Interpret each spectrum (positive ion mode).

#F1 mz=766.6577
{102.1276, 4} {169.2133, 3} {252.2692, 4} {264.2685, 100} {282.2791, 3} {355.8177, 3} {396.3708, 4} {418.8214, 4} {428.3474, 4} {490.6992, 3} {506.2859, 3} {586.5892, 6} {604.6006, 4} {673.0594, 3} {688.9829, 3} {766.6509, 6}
Likely the lipid HexCer 40:1;O2 (C46H89NO8, [M+H-H2O]+). This scan alone may not settle the call.
Peak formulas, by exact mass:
- 102.1276 C6H16N+
- 252.2692 C17H34N+
- 264.2685 C18H34N+
- 604.6006 C40H78NO2+
- 766.6509 C46H88NO7+ precursor

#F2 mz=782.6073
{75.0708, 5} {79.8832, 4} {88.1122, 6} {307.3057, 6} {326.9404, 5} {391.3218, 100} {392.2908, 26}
Ion formula probably C45H85NO7P+. Another ion of the same compound would help confirm this.
Peak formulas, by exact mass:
- 88.1122 C5H14N+
- 391.3218 C25H43O3+
- 392.2908 C24H40O4+•

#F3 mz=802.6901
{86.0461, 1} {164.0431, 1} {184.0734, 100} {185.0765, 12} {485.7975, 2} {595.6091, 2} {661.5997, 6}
Likely the lipid SM 41:1;O2 (C46H93N2O6P, [M+H]+). What was isolated is the M+1 isotope of that ion.

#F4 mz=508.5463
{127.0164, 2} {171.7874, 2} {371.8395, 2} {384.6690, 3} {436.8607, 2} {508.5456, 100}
Likely inorganic or metal-containing ion.

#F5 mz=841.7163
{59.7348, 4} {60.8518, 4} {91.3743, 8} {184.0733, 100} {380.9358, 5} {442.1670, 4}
A weak lead: SM 44:2;O2, C49H97N2O6P, [M+H]+.
Peak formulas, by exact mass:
- 184.0733 C5H15NO4P+

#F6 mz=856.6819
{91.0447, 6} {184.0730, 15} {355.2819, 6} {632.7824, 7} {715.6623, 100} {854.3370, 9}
Ion formula probably C49H95NO8P+. Likely class: Glycerophospholipids.
Peak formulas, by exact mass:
- 184.0730 C5H15NO4P+
- 715.6623 C47H87O4+

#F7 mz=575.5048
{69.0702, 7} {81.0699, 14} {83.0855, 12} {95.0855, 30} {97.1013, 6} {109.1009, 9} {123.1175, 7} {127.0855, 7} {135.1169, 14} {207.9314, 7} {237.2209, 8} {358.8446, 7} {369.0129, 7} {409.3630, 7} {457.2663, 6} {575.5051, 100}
Ion formula probably C37H67O4+.
Peak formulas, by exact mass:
- 69.0702 C5H9+
- 81.0699 C6H9+
- 83.0855 C6H11+
- 95.0855 C7H11+
- 97.1013 C7H13+
- 109.1009 C8H13+
- 123.1175 C9H15+
- 135.1169 C10H15+
- 237.2209 C16H29O+
- 575.5051 C37H67O4+ precursor

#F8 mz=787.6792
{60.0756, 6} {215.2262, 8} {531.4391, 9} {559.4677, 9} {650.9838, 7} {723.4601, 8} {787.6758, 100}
Ion formula probably C48H92NaO6+.

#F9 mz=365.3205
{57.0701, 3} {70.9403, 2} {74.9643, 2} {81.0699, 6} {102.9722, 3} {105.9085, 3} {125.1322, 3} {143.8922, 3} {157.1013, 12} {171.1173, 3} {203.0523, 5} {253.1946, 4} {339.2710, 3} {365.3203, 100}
Ion formula probably C27H41+.
Peak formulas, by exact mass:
- 57.0701 C4H9+
- 81.0699 C6H9+
- 125.1322 C9H17+
- 157.1013 C12H13+
- 171.1173 C13H15+
- 253.1946 C19H25+
- 365.3203 C27H41+ precursor

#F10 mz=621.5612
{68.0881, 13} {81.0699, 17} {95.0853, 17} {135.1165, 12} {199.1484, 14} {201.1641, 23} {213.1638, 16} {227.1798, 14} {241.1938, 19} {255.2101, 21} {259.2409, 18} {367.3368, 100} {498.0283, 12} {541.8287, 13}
Ion formula probably C43H73O2+.
Structure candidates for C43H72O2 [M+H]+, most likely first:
- zymosteryl palmitoleate, CCCCCCC=CCCCCCCCC(=O)OC1CCC2(C)C3=C(CCC2C1)C1CCC(C(C)CCC=C(C)C)C1(C)CC3, p=0.19
- other, p=0.81
Peak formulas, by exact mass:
- 81.0699 C6H9+
- 95.0853 C7H11+
- 135.1165 C10H15+
- 199.1484 C15H19+
- 201.1641 C15H21+
- 213.1638 C16H21+
- 227.1798 C17H23+
- 255.2101 C19H27+
- 367.3368 C27H43+

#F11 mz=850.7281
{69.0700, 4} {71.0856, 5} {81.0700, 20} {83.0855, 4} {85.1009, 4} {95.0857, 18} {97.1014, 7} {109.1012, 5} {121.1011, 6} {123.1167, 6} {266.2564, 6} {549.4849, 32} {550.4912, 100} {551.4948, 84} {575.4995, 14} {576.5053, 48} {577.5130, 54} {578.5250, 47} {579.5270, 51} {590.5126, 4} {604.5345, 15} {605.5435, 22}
Fragments with one fitting formula: 123.1167 C9H15+, 121.1011 C9H13+, 109.1012 C8H13+, 97.1014 C7H13+, 95.0857 C7H11+, 81.0700 C6H9+, 71.0856 C5H11+. No formula scored well. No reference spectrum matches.

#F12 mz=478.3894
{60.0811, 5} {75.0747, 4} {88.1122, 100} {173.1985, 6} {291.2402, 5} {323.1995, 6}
Ion formula probably C29H52NO4+. Likely class: Steroids and steroid derivatives.
Peak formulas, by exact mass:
- 60.0811 C3H10N+
- 88.1122 C5H14N+

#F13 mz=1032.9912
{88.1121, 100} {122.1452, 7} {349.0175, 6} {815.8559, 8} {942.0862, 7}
Ion formula probably C66H130NO6+.
Peak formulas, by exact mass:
- 815.8559 C56H111O2+

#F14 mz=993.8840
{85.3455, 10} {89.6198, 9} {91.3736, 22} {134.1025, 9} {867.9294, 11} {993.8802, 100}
The ion is C63H118NaO6+. Another ion of the same compound would help confirm this.

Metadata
Organism: Homo sapiens
MS platform: Thermo Q Exactive Orbitrap
Material: prostate cancer cells
Extract: butanol-methanol 1:1
Genotype: THEM6 knockout 2 (CRISPR)
Strain: 22Rv1
Sample: chromatography: Reversed phase; Acquity CSH C18 (100 x 2.1mm, 1.7um); condition: 22rv1_T6_KO2
Project: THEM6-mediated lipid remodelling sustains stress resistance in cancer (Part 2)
